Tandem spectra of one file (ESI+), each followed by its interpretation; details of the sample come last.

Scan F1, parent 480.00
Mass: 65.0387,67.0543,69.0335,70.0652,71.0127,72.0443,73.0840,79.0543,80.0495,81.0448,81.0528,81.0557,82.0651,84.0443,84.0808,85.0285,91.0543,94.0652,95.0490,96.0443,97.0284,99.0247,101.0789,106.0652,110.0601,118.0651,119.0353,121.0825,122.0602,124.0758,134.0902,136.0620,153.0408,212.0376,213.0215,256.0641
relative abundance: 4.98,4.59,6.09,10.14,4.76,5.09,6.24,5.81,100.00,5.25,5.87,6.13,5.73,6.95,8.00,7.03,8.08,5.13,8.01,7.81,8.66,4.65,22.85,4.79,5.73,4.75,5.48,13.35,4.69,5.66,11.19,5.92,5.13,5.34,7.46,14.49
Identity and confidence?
Likely inorganic or metal-containing ion. A better scan would help confirm this. Confidence 0.78. Retention 1.3 min.

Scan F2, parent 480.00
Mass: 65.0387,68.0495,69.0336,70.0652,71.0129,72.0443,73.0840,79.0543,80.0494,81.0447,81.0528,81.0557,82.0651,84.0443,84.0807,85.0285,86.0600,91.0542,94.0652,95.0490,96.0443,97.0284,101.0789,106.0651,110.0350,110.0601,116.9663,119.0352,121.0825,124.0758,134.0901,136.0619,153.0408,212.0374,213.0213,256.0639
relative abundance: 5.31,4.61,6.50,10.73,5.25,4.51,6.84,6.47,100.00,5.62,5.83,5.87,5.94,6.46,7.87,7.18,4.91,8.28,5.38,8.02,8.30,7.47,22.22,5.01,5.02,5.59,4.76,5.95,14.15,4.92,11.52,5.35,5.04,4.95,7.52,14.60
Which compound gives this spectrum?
Likely inorganic or metal-containing ion. A better scan would help confirm this. Confidence 0.78. Retention 1.3 min.

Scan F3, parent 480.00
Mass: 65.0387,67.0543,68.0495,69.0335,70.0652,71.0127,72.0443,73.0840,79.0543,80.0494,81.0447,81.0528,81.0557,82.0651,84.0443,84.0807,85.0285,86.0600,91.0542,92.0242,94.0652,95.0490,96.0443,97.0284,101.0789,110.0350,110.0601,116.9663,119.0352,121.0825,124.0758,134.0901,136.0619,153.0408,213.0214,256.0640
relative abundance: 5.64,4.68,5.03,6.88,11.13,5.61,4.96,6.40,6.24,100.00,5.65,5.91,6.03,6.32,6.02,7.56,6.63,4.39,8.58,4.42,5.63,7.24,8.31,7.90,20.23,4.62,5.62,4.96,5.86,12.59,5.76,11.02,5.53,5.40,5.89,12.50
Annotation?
Likely inorganic or metal-containing ion. A better scan would help confirm this. Confidence 0.78. Retention 1.3 min.

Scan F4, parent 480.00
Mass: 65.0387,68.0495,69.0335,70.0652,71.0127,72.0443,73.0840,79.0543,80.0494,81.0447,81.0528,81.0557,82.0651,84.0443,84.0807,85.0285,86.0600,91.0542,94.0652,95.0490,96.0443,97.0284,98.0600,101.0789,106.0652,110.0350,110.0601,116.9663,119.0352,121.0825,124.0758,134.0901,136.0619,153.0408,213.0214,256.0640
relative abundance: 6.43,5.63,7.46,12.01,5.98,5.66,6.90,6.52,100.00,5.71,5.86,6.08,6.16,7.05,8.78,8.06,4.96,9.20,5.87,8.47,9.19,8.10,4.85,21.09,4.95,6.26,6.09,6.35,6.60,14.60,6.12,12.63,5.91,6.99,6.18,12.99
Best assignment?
Likely inorganic or metal-containing ion. A better scan would help confirm this. Confidence 0.78. Retention 1.3 min.

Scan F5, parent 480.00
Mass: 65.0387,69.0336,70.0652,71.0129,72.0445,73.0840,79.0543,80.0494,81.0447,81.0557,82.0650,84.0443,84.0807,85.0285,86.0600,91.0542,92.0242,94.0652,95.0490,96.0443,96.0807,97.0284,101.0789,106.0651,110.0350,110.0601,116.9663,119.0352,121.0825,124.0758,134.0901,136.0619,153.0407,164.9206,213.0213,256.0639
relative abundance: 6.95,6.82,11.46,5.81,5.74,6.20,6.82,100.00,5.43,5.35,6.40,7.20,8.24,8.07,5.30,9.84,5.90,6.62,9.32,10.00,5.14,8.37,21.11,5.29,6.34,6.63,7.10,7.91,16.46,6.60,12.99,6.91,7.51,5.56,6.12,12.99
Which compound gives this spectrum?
Likely inorganic or metal-containing ion. A better scan would help confirm this. Confidence 0.78. Retention 1.3 min.

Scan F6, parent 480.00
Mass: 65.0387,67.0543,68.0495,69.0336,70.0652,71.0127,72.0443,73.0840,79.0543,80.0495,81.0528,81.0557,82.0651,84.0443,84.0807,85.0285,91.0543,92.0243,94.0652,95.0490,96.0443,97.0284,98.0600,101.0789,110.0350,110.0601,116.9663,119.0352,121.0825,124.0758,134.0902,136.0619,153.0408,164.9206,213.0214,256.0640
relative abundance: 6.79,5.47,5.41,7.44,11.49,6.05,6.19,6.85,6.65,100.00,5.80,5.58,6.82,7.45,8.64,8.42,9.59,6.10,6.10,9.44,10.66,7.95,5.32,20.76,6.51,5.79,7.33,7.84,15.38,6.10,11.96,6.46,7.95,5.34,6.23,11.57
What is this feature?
Likely inorganic or metal-containing ion. A better scan would help confirm this. Confidence 0.78. Retention 1.3 min.

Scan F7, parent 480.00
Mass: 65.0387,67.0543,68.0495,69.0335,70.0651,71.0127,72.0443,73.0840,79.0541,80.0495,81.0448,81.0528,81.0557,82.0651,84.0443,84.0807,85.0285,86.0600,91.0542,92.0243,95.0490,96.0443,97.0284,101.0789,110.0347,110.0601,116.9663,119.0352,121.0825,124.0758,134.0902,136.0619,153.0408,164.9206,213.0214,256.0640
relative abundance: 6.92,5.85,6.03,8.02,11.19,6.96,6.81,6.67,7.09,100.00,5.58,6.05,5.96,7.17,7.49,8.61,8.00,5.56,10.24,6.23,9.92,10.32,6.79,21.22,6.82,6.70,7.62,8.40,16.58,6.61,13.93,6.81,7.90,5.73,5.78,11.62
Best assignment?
Likely inorganic or metal-containing ion. A better scan would help confirm this. Confidence 0.78. Retention 1.3 min.

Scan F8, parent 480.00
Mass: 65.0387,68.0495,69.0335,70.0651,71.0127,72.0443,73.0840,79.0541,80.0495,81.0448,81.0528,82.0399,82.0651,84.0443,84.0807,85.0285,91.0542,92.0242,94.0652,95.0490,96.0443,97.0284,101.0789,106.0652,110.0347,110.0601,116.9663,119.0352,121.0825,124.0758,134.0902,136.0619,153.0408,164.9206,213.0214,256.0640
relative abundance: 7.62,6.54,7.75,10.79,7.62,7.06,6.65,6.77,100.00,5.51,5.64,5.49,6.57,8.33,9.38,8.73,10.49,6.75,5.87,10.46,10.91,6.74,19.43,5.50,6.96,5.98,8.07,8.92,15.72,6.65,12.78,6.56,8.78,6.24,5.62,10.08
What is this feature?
Likely inorganic or metal-containing ion. A better scan would help confirm this. Confidence 0.78. Retention 1.3 min.

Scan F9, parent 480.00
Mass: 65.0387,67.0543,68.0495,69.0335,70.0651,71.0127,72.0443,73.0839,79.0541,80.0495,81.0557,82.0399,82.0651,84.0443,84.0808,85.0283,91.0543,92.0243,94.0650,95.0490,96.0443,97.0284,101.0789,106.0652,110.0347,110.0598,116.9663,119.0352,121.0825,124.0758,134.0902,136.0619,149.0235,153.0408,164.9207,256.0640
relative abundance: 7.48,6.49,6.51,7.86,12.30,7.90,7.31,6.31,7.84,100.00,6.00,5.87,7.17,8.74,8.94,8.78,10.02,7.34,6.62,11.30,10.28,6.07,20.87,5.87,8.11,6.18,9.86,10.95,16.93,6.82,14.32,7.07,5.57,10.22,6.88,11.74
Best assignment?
Likely inorganic or metal-containing ion. A better scan would help confirm this. Confidence 0.78. Retention 1.3 min.

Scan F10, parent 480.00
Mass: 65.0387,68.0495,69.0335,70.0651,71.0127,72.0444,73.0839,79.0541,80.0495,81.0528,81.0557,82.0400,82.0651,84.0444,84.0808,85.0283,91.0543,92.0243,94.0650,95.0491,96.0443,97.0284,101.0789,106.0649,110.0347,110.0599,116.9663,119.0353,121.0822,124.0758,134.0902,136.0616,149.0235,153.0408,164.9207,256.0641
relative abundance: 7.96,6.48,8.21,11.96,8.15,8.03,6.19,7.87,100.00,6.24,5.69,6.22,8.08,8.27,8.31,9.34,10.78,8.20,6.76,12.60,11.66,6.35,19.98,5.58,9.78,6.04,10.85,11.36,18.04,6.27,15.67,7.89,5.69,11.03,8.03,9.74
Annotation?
Likely inorganic or metal-containing ion. A better scan would help confirm this. Confidence 0.78. Retention 1.3 min.

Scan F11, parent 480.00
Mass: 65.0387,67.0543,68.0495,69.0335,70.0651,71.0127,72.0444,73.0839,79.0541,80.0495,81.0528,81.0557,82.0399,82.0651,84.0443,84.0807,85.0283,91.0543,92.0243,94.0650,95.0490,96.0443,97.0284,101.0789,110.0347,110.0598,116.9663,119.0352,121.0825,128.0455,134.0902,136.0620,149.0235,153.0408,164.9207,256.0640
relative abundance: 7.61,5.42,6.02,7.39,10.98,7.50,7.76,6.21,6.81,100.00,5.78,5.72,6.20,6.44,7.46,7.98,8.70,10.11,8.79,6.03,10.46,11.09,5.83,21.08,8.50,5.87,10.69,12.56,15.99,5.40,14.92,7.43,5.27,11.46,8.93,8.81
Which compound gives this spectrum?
Likely inorganic or metal-containing ion. A better scan would help confirm this. Confidence 0.78. Retention 1.3 min.

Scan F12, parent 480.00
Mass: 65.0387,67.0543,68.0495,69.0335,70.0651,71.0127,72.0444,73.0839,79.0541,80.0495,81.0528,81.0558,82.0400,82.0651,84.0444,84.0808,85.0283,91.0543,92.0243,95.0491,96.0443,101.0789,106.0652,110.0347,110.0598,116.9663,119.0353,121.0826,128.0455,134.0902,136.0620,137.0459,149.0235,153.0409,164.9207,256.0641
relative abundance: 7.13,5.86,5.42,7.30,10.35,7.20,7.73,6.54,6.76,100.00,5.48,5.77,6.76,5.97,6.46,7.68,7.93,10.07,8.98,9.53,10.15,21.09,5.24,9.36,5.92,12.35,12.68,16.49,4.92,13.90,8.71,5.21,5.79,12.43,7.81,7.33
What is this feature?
Likely inorganic or metal-containing ion. A better scan would help confirm this. Confidence 0.78. Retention 1.4 min.

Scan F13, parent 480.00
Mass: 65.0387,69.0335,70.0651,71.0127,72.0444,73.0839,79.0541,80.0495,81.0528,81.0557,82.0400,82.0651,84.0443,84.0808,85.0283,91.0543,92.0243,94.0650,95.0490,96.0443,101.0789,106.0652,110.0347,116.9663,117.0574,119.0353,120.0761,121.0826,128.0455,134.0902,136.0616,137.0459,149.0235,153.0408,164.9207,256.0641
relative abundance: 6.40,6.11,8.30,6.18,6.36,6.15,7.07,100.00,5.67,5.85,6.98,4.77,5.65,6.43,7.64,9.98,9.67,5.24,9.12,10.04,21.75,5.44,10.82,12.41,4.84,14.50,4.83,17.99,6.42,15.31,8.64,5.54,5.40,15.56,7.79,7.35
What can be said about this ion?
Likely inorganic or metal-containing ion. A better scan would help confirm this. Confidence 0.78. Retention 1.4 min.

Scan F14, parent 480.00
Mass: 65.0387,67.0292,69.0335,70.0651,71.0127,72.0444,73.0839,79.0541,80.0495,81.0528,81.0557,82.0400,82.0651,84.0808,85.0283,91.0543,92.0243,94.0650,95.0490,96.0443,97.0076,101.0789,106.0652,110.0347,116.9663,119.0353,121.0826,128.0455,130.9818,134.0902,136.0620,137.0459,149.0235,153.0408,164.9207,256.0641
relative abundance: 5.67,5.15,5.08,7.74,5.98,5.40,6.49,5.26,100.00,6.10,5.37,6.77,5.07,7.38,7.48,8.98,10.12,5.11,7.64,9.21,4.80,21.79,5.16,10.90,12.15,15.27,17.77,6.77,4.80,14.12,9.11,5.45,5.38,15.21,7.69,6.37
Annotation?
Likely inorganic or metal-containing ion. A better scan would help confirm this. Confidence 0.78. Retention 1.4 min.

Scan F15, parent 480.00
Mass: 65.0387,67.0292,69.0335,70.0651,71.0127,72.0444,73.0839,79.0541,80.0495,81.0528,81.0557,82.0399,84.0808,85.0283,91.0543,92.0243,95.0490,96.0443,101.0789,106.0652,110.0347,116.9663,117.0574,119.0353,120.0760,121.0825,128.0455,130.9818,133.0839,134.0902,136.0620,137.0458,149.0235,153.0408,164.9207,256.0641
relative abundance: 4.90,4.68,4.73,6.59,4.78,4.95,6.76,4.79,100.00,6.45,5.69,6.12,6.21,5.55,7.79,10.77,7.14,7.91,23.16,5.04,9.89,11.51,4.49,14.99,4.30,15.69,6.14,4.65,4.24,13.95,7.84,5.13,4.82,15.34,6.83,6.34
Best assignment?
Likely inorganic or metal-containing ion. A better scan would help confirm this. Confidence 0.78. Retention 1.4 min.

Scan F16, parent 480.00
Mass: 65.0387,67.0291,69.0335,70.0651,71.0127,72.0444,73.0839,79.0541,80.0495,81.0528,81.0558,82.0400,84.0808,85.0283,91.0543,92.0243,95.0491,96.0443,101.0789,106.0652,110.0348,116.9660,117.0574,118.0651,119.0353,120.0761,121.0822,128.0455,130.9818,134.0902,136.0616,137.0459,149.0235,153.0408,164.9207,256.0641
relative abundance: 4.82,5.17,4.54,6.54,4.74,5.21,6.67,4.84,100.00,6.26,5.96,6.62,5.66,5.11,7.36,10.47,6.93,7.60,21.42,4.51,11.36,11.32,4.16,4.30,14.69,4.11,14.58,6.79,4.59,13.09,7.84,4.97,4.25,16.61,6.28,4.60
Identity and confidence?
Likely inorganic or metal-containing ion. A better scan would help confirm this. Confidence 0.78. Retention 1.4 min.

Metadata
Source given for the study: Water
Sample: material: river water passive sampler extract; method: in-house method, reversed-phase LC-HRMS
